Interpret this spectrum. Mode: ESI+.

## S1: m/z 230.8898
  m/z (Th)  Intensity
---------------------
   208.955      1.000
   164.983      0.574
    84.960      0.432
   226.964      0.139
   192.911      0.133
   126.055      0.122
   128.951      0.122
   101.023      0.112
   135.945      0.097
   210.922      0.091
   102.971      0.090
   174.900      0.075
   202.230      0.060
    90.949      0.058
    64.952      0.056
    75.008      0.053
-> Likely inorganic or metal-containing ion. Retention 492 s.

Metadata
Organism: Homo sapiens
Acquired on: Q Exactive
Study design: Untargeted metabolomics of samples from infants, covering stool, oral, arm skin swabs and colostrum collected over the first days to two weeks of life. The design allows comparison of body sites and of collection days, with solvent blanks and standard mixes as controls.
Time: day 5
Method: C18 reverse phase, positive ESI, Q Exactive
Material: oral cavity swab
Extract: ethanol-water (9:1)
